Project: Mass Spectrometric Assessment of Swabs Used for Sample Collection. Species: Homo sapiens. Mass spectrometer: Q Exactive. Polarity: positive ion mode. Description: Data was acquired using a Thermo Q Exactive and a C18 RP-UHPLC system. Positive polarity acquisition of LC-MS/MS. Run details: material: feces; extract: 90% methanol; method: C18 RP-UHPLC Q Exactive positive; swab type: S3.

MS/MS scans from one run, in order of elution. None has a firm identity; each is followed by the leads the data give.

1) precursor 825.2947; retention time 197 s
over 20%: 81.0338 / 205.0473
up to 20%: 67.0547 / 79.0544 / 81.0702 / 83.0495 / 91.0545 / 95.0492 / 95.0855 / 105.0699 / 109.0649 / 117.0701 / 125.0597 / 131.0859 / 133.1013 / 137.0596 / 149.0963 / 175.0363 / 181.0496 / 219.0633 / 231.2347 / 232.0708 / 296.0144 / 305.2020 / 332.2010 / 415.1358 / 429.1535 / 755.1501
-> By mass alone: 149.0963 C10H13O+, 131.0859 C10H11+, 105.0699 C8H9+, 95.0492 C6H7O+, 91.0545 C7H7+, 83.0495 C5H7O+, 81.0338 C5H5O+, 79.0544 C6H7+.

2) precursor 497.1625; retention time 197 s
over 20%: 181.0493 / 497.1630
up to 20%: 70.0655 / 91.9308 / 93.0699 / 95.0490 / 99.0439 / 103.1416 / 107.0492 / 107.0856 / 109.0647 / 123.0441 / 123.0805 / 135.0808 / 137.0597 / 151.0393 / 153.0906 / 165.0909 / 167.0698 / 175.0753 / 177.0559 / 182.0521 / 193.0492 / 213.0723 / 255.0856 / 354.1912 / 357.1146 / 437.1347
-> By mass alone: 135.0808 C9H11O+, 123.0805 C8H11O+, 123.0441 C7H7O2+, 109.0647 C7H9O+, 107.0856 C8H11+, 107.0492 C7H7O+, 99.0439 C5H7O2+, 95.0490 C6H7O+, 93.0699 C7H9+, 70.0655 C4H8N+. Candidate ion formulas, none certain: C18H29N2O14+ 0.16.

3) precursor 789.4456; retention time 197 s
over 20%: 81.0337 [C5H5O+] / 789.4480 [C34H70NaO18+ precursor]
up to 20%: 55.0549 [C4H7+] / 67.0545 [C5H7+] / 79.0545 [C6H7+] / 83.0494 [C5H7O+] / 85.0652 [C5H9O+] / 91.0541 [C7H7+] / 91.9259 / 95.0493 [C6H7O+] / 95.0855 [C7H11+] / 99.9535 / 105.0700 [C8H9+] / 107.0850 [C8H11+] / 119.0855 [C9H11+] / 137.0598 [C8H9O2+] / 149.0967 [C10H13O+] / 167.0707 [C9H11O3+] / 181.0497 [C9H9O4+] / 231.1651 / 388.1061 / 616.7998 / 753.0989
-> [M+Na]+ of C34H70O18, probably HO-PEG17-OH, OCCOCCOCCOCCOCCOCCOCCOCCOCCOCCOCCOCCOCCOCCOCCOCCOCCO. Likely class: Organooxygen compounds. Another ion of the same compound would help confirm this. Estimated probability 0.81.

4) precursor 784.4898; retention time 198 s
over 20%: 87.0442 [C4H7O2+] / 89.0598 [C4H9O2+ from *CCOCCO] / 133.0860
up to 20%: 81.0337 / 131.0706 [C6H11O3+] / 177.1122 [C8H17O4+ from *CCOCCOCCOCCO]
-> [M+NH4]+ of C34H70O18, probably HO-PEG17-OH, OCCOCCOCCOCCOCCOCCOCCOCCOCCOCCOCCOCCOCCOCCOCCOCCOCCO. Likely class: Organooxygen compounds. Estimated probability 0.87.
Possible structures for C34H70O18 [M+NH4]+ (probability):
HO-PEG17-OH, OCCOCCOCCOCCOCCOCCOCCOCCOCCOCCOCCOCCOCCOCCOCCOCCOCCO: 87%
other: 13%

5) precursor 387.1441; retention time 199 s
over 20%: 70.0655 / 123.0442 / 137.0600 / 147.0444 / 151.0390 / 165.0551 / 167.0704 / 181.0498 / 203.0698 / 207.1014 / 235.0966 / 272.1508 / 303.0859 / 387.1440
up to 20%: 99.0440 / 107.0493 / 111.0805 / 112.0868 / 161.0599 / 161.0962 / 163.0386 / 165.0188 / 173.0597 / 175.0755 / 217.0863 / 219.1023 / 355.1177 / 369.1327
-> Losses from the precursor: CH4O to 355.1177. By mass alone: 123.0442 C7H7O2+, 112.0868 C5H10N3+, 111.0805 C7H11O+, 107.0493 C7H7O+, 99.0440 C5H7O2+, 70.0655 C4H8N+.

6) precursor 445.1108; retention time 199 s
over 20%: 123.0441 [C7H7O2+] / 151.0390 [C8H7O3+] / 217.0479 [C10H10NaO4+] / 220.0345 [C9H9NaO5+•] / 231.0629 [C11H12NaO4+] / 247.1325 [C15H19O3+] / 293.1382 [C16H21O5+] / 445.1093 [C20H22NaO10+ precursor]
up to 20%: 83.0492 [C5H7O+] / 93.0700 / 95.0493 [C6H7O+] / 95.0857 [C7H11+] / 99.0443 [C5H7O2+] / 137.0599 [C8H9O2+] / 139.0389 [C7H7O3+] / 147.0440 [C9H7O2+] / 153.0546 [C8H9O3+] / 163.0392 [C9H7O3+] / 165.0549 [C9H9O3+] / 176.0443 [C8H9NaO3+•] / 181.0497 [C9H9O4+] / 219.0633 [C10H12NaO4+] / 221.0393 / 247.0577 [C11H12NaO5+] / 248.0656 [C11H13NaO5+•] / 275.1282 [C16H19O4+] / 285.0757 [C16H13O5+] / 303.0868 [C16H15O6+]
-> Ion C20H22NaO10+, likely [M+Na]+ of C20H22O10; structure open. Estimated probability 0.80.

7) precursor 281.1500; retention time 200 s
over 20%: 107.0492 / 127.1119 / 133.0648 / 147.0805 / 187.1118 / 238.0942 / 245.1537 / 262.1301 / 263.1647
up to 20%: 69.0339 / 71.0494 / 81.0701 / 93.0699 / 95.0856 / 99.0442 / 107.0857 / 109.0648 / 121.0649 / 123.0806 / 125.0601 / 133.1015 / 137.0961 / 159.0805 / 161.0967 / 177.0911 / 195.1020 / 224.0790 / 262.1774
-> By mass alone: 137.0961 C9H13O+, 127.1119 C8H15O+, 125.0601 C7H9O2+, 123.0806 C8H11O+, 121.0649 C8H9O+, 109.0648 C7H9O+, 107.0857 C8H11+, 107.0492 C7H7O+, 99.0442 C5H7O2+, 95.0856 C7H11+, 93.0699 C7H9+, 81.0701 C6H9+, 71.0494 C4H7O+, 69.0339 C4H5O+. Candidate ion formulas, none certain: C14H21N2O4+ 0.16.

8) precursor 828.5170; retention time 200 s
over 20%: 87.0442 [C4H7O2+] / 89.0598 [C4H9O2+ from *CCOCCO] / 133.0860
up to 20%: 73.0651 / 131.0703 / 177.1122 [C8H17O4+ from *CCOCCOCCOCCO]
-> [M+NH4]+ of C36H74O19, probably OCCOCCOCCOCCOCCOCCOCCOCCOCCOCCOCCOCCOCCOCCOCCOCCOCCOCCO. Likely class: Organooxygen compounds. Estimated probability 0.70.
Possible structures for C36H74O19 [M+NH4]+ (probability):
OCCOCCOCCOCCOCCOCCOCCOCCOCCOCCOCCOCCOCCOCCOCCOCCOCCOCCO: 70%
other: 30%

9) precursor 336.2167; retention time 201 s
over 20%: 318.2065 [C19H28NO3+] / 336.2176 [C19H30NO4+ precursor]
up to 20%: 272.2009 [C18H26NO+] / 290.2109 [C18H28NO2+] / 300.1956 [C19H26NO2+] / 319.2118
-> Ion C19H30NO4+, likely [M+H]+ of C19H29NO4; structure open. Estimated probability 0.87.
Possible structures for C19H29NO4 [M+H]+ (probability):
Cinnabaramide A, CCCCCCC1C(=O)NC2(C(O)C3C=CCCC3)C(=O)OC12C: 28%
other: 72%

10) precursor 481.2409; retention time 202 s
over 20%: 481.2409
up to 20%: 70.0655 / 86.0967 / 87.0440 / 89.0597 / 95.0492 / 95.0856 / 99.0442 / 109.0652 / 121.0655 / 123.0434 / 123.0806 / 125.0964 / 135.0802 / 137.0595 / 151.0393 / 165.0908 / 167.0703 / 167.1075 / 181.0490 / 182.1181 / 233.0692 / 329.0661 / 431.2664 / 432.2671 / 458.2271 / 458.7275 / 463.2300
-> Losses from the precursor: H2O to 463.2300. By mass alone: 167.1075 C10H15O2+, 123.0806 C8H11O+, 121.0655 C8H9O+, 109.0652 C7H9O+, 99.0442 C5H7O2+, 95.0856 C7H11+, 95.0492 C6H7O+, 89.0597 C4H9O2+, 87.0440 C4H7O2+, 86.0967 C5H12N+, 70.0655 C4H8N+.

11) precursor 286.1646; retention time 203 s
over 20%: 123.0806 [C8H11O+] / 137.0963 [C9H13O+] / 172.1335 [C9H18NO2+] / 221.0605 / 224.1653 [C13H22NO2+] / 225.0915 / 242.1752 [C13H24NO3+] / 250.1436 [C14H20NO3+] / 253.0862 / 254.0899 / 268.1541 [C14H22NO4+] / 286.1646 [C14H24NO5+ precursor]
up to 20%: 67.0545 [C5H7+] / 70.0656 [C4H8N+] / 84.0810 [C5H10N+] / 95.0490 [C6H7O+] / 95.0857 [C7H11+] / 97.0647 [C6H9O+] / 105.0699 [C8H9+] / 109.1012 [C8H13+] / 114.0553 [C5H8NO2+] / 119.0855 [C9H11+] / 125.0959 / 128.0705 [C6H10NO2+] / 154.1226 [C9H16NO+] / 161.0599 / 208.1331 [C12H18NO2+] / 226.1452
-> Tentative composition C14H24NO5+. Estimated probability 0.63.

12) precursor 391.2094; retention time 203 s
over 20%: 391.2106 [C20H32NaO6+ precursor]
up to 20%: 71.0494 [C4H7O+] / 83.0492 [C5H7O+] / 93.0700 [C7H9+] / 95.0494 [C6H7O+] / 97.0648 [C6H9O+] / 99.0441 [C5H7O2+] / 107.0492 [C7H7O+] / 107.0856 [C8H11+] / 109.0650 [C7H9O+] / 119.0858 [C9H11+] / 121.0652 [C8H9O+] / 123.0444 [C7H7O2+] / 123.0805 [C8H11O+] / 125.0961 / 127.1119 [C8H15O+] / 135.0805 [C9H11O+] / 137.0598 [C8H9O2+] / 137.0962 [C9H13O+] / 149.0597 [C9H9O2+] / 149.0963 [C10H13O+] / 151.0392 [C8H7O3+] / 161.0966 [C11H13O+] / 163.1124 [C11H15O+] / 167.0704 [C9H11O3+] / 181.0496 [C9H9O4+] / 205.1228 [C13H17O2+] / 373.2008
-> Tentative composition C20H32NaO6+. Estimated probability 0.86.

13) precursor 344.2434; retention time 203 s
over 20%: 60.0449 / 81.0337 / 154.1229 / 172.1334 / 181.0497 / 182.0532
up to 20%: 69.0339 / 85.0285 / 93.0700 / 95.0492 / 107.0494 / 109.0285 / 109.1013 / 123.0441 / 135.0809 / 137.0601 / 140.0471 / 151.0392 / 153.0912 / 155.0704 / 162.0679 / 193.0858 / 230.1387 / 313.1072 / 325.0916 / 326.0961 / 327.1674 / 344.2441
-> By mass alone: 172.1334 C9H18NO2+, 155.0704 C8H11O3+, 154.1229 C9H16NO+, 137.0601 C8H9O2+, 123.0441 C7H7O2+, 109.1013 C8H13+, 109.0285 C6H5O2+, 107.0494 C7H7O+, 93.0700 C7H9+, 85.0285 C4H5O2+, 81.0337 C5H5O+, 69.0339 C4H5O+, 60.0449 C2H6NO+.

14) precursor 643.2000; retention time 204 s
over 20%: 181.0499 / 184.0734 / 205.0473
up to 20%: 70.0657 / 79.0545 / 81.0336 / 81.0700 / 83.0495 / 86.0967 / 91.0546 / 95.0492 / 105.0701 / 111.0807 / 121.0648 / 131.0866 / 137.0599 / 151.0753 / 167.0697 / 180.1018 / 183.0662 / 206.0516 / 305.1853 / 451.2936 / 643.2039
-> By mass alone: 95.0492 C6H7O+, 86.0967 C5H12N+, 83.0495 C5H7O+, 81.0700 C6H9+, 81.0336 C5H5O+, 79.0545 C6H7+.

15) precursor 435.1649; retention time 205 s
over 20%: 167.0705 [C9H11O3+] / 181.0497 [C9H9O4+] / 233.0811 [C13H13O4+] / 417.1546 [C22H25O8+]
up to 20%: 73.0287 [C3H5O2+] / 87.0441 [C4H7O2+] / 89.0597 [C4H9O2+] / 103.0390 [C4H7O3+] / 107.0492 [C7H7O+] / 127.0394 [C6H7O3+] / 133.0860 / 145.0650 [C10H9O+] / 159.0808 [C11H11O+] / 161.0598 [C10H9O2+] / 173.0602 [C11H9O2+] / 182.0527 / 187.0758 [C12H11O2+] / 189.0549 [C11H9O3+] / 201.0548 [C12H9O3+] / 205.0856 [C12H13O3+] / 218.0576 / 221.0808 [C12H13O4+] / 234.0843 / 245.0814 [C14H13O4+] / 251.0903 / 263.0916 [C14H15O5+] / 387.1439 [C21H23O7+] / 399.1440 [C22H23O7+]
-> [M+H]+ of C22H26O9; a weak lead is Ciwujiatone, COc1cc(C(=O)C2COC(c3cc(OC)c(O)c(OC)c3)C2CO)cc(OC)c1O or something close to it. Likely class: Furanoid lignans. Estimated probability 0.52.
Possible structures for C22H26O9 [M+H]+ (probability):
Ciwujiatone, COc1cc(C(=O)C2COC(c3cc(OC)c(O)c(OC)c3)C2CO)cc(OC)c1O: 27%
COc1cc(C2OCC3C2COC3(O)c2cc(OC)c(O)c(OC)c2)cc(OC)c1O (in silico): 3%
other: 70%

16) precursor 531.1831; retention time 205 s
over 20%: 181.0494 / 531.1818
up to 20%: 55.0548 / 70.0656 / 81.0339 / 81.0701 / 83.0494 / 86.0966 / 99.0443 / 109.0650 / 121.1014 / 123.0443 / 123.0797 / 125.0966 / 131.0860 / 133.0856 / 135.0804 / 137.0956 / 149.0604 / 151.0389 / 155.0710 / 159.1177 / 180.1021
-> By mass alone: 155.0710 C8H11O3+, 135.0804 C9H11O+, 131.0860 C10H11+, 123.0443 C7H7O2+, 109.0650 C7H9O+, 99.0443 C5H7O2+, 86.0966 C5H12N+, 83.0494 C5H7O+, 81.0701 C6H9+, 81.0339 C5H5O+, 70.0656 C4H8N+, 55.0548 C4H7+.

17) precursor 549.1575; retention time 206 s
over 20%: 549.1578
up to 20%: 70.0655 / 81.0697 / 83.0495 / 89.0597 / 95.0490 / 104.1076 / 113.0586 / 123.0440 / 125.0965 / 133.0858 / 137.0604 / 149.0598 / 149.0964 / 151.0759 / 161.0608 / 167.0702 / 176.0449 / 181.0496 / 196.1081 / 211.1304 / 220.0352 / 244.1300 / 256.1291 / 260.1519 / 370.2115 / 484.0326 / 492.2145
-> By mass alone: 151.0759 C9H11O2+, 149.0964 C10H13O+, 137.0604 C8H9O2+, 123.0440 C7H7O2+, 104.1076 C5H14NO+, 95.0490 C6H7O+, 89.0597 C4H9O2+, 83.0495 C5H7O+, 81.0697 C6H9+, 70.0655 C4H8N+.

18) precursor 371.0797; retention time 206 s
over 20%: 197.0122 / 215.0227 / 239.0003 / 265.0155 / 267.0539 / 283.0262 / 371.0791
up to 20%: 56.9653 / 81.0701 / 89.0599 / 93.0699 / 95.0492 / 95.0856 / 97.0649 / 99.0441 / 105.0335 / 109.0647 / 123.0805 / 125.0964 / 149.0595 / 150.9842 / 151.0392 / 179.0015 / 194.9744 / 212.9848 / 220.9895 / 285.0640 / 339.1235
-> By mass alone: 123.0805 C8H11O+, 109.0647 C7H9O+, 95.0856 C7H11+, 89.0599 C4H9O2+, 81.0701 C6H9+.

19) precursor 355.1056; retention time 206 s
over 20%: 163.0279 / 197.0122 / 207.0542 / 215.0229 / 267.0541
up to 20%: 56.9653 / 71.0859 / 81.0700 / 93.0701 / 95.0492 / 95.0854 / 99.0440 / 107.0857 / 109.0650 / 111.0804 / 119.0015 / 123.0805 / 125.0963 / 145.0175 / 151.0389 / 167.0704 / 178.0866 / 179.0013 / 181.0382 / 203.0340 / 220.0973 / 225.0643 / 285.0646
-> Likely metal adduct ion. Estimated probability 0.88.
